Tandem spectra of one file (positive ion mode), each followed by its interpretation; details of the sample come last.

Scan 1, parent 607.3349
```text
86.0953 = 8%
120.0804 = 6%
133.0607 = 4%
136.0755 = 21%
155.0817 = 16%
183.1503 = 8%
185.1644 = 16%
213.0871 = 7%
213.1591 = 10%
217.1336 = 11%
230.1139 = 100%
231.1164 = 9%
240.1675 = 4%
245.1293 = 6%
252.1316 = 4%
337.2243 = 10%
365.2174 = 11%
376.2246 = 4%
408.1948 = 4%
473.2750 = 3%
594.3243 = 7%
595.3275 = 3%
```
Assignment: Small ions: 120.0804 C8H10N+, 86.0953 C5H12N+. It comes off at 2.8 min.

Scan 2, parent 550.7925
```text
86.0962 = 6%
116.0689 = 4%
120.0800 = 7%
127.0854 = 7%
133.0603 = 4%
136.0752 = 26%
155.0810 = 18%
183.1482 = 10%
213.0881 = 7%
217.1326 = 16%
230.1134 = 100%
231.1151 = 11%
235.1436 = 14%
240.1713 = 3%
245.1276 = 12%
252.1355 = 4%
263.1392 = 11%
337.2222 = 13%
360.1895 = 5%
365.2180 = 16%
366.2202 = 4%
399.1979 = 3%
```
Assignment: Small ions: 120.0800 C8H10N+, 86.0962 C5H12N+. It comes off at 2.7 min.

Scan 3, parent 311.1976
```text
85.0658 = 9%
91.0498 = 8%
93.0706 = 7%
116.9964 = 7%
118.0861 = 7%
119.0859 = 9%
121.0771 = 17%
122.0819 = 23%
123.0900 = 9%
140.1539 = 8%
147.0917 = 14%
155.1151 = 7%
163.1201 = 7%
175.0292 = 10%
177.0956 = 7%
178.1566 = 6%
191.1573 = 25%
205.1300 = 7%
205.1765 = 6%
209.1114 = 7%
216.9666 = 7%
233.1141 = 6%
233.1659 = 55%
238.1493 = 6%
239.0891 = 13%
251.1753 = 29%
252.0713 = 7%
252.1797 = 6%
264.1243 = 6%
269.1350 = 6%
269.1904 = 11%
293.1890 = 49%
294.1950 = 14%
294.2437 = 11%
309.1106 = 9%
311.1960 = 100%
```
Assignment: Losses from the precursor: C2H4O2 to 251.1753. Small ions: 119.0859 C9H11+, 118.0861 C5H12NO2+, 93.0706 C7H9+. It comes off at 3.1 min.

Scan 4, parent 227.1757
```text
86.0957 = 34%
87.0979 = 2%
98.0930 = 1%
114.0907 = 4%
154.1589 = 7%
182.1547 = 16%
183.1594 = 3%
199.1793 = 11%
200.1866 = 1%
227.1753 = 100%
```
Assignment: [M+H]+ of C12H22N2O2; a weak lead is Cyclo(L-leucyl-leucyl), CC(C)CC1NC(=O)C(CC(C)C)NC1=O or something close to it. Likely class: Carboxylic acids and derivatives. (p = 0.51). It comes off at 2.8 min.
Peaks:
  227.1753: C12H23N2O2+ (precursor)
  199.1793: C11H23N2O+ (CO lost)
  182.1547: C11H20NO+ (CH3NO lost)
  154.1589: C10H20N+ (C2H3NO2 lost)
  114.0907: C6H12NO+ (C6H11NO lost)
  86.0957: C5H12N+ (C7H11NO2 lost)
Possible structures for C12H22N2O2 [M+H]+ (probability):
  Cyclo(L-leucyl-leucyl), CC(C)CC1NC(=O)C(CC(C)C)NC1=O (51%)
  Cyclo-(Leu-Ile), CCC(C)C1N=C(O)C(CC(C)C)N=C1O (4%)
  something else (45%)

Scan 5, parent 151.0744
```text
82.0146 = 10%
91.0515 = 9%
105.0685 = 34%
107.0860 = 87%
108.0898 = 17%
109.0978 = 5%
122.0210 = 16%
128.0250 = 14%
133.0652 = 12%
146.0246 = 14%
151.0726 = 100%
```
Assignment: Losses from the precursor: CH2O2 to 105.0685. Tentative formulas, best first: C9H11O2+ (44% of fragment height). If right, neutral C9H10O2, [M+H]+. If C9H11O2+: fragments: 133.0652 C9H9O+, 107.0860 C8H11+, 105.0685 C8H9+. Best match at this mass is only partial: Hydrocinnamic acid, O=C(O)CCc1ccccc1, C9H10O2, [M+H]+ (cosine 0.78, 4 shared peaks). It comes off at 3.1 min.

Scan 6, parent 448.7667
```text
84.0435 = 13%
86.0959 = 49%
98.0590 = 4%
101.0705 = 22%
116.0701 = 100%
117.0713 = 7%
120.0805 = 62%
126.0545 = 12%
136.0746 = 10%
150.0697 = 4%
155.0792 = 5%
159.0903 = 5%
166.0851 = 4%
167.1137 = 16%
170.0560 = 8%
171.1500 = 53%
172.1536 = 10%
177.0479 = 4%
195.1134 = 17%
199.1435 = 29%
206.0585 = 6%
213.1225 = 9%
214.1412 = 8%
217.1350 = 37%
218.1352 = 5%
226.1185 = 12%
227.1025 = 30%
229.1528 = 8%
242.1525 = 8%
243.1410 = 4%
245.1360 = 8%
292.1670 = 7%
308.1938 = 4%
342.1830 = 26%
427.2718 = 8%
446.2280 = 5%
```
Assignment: Small ions: 171.1500 C9H19N2O+, 120.0805 C8H10N+, 116.0701 C5H10NO2+, 101.0705 C4H9N2O+, 86.0959 C5H12N+. It comes off at 2.7 min.

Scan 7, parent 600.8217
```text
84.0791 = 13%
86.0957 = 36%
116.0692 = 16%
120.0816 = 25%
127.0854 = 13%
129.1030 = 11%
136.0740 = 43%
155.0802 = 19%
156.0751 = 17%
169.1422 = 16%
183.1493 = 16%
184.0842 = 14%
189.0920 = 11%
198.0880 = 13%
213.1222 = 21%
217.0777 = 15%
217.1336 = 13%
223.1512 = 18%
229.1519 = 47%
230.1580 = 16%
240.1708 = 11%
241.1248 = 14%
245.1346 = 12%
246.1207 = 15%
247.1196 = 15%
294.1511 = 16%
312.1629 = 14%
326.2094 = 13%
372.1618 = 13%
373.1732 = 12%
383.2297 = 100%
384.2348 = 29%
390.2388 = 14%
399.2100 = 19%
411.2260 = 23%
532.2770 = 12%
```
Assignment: Small ions: 129.1030 C6H13N2O+, 120.0816 C8H10N+, 116.0692 C5H10NO2+, 86.0957 C5H12N+. It comes off at 3.0 min.

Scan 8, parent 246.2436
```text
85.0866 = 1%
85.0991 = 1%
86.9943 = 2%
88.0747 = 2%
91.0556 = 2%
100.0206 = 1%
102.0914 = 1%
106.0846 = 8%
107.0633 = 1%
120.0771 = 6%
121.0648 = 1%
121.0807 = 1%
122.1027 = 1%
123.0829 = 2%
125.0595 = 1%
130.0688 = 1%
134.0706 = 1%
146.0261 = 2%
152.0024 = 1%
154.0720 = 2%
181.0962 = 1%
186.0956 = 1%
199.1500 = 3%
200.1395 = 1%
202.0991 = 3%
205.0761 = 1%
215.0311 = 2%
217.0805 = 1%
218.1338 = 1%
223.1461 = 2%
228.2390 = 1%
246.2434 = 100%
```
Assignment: Tentative composition C14H32NO2+. It comes off at 3.0 min.

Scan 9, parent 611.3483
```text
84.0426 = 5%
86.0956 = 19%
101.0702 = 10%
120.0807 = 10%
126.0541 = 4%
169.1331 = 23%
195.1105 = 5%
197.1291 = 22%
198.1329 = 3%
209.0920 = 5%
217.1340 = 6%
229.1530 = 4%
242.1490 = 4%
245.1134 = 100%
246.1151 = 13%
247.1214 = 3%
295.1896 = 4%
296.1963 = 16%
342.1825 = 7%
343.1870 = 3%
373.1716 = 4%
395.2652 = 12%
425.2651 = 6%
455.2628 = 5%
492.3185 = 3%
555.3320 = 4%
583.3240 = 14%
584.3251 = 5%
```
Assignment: Small ions: 120.0807 C8H10N+, 101.0702 C4H9N2O+, 86.0956 C5H12N+. It comes off at 2.8 min.

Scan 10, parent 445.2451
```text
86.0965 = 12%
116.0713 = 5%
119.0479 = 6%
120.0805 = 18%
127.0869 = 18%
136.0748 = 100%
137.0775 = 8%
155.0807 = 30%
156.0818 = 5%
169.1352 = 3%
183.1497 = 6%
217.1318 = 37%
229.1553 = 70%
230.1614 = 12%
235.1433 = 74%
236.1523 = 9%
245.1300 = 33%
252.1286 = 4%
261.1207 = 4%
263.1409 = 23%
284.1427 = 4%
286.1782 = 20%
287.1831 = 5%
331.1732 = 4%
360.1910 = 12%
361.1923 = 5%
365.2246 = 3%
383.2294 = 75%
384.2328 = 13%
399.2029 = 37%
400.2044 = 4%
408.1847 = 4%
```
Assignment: Losses from the precursor: C2H6O to 399.2029. Small ions: 127.0869 C6H11N2O+, 120.0805 C8H10N+, 86.0965 C5H12N+. It comes off at 2.8 min.

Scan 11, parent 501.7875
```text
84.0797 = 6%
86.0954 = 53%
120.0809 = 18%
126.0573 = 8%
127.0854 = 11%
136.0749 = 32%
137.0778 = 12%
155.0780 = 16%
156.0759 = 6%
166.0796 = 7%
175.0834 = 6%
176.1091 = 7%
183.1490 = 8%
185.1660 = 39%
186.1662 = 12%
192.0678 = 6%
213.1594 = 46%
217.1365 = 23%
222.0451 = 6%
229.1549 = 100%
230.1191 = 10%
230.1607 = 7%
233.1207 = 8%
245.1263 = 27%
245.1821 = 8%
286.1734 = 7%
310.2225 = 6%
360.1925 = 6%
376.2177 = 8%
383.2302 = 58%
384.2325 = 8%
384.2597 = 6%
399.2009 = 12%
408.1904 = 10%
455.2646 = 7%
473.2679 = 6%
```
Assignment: Small ions: 120.0809 C8H10N+, 86.0954 C5H12N+, 84.0797 C5H10N+. It comes off at 2.9 min.

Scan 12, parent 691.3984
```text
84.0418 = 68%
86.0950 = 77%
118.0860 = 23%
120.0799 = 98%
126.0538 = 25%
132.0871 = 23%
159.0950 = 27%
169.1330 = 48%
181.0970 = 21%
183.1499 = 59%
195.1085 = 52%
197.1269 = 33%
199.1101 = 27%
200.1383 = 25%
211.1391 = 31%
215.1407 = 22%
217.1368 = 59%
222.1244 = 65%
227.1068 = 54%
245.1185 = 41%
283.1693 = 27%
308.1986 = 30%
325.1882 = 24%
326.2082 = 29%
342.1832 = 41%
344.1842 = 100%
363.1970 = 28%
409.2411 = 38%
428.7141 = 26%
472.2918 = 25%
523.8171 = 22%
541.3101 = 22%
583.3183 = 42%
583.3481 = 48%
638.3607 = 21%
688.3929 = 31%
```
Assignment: Small ions: 118.0860 C5H12NO2+, 86.0950 C5H12N+. It comes off at 3.0 min.

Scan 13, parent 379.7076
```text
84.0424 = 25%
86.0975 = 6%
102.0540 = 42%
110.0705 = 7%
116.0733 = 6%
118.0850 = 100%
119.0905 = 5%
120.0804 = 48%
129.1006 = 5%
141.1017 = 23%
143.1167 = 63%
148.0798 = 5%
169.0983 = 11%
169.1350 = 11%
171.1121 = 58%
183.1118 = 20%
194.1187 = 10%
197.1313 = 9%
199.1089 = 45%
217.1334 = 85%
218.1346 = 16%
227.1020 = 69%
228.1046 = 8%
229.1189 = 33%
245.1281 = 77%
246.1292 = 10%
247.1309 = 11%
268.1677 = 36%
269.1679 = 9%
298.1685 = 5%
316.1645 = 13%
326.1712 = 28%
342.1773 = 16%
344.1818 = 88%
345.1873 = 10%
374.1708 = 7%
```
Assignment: Small ions: 120.0804 C8H10N+, 118.0850 C5H12NO2+, 102.0540 C4H8NO2+. It comes off at 2.7 min.

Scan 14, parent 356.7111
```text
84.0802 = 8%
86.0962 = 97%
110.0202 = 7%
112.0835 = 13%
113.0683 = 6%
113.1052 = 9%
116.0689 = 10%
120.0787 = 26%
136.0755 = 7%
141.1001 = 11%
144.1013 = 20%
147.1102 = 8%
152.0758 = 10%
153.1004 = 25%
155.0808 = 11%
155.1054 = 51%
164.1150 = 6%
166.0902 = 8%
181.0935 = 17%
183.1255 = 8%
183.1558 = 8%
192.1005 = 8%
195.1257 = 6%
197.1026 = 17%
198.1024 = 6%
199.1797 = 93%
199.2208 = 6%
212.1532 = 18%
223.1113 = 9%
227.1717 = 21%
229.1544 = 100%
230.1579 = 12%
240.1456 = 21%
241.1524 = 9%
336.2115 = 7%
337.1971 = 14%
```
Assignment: Small ions: 86.0962 C5H12N+, 84.0802 C5H10N+. It comes off at 2.6 min.

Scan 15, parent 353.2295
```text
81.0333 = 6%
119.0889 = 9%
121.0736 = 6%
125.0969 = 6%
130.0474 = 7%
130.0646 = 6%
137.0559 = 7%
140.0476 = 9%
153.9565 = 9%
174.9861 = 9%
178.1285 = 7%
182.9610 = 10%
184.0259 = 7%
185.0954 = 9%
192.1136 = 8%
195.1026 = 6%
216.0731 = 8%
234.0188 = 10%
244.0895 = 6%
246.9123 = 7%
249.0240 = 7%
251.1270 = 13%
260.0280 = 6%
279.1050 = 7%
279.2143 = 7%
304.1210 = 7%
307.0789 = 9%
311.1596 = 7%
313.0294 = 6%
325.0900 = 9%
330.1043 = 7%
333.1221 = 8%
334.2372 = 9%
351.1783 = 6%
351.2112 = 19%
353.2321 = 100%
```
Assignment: Tentative composition C20H33O5+. The call may need more than this one scan. It comes off at 3.2 min.

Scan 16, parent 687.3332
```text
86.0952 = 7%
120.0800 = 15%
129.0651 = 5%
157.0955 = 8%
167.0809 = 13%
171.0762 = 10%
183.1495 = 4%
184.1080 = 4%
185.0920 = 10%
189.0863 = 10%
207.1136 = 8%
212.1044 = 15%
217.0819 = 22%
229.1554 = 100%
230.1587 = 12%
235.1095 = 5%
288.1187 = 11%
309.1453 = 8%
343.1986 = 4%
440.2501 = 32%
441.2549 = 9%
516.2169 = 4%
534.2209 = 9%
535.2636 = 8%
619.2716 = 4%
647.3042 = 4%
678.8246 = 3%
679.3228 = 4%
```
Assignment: Small ions: 120.0800 C8H10N+, 86.0952 C5H12N+. It comes off at 2.7 min.

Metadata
Study organism: Homo sapiens
MS platform: maXis
Preparation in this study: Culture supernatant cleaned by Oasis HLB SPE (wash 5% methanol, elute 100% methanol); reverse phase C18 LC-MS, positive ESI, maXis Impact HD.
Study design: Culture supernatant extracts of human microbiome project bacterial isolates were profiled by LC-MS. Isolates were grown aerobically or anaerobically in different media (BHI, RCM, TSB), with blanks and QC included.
Material: culture supernatant
Setting: anaerobic
Strain: Bacteroides fragilis CL07T12C05
Extract: SPE, 100% methanol elution
Medium: reinforced clostridial medium
Method: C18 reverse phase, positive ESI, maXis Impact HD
Study: HMP cultures full set
MassIVE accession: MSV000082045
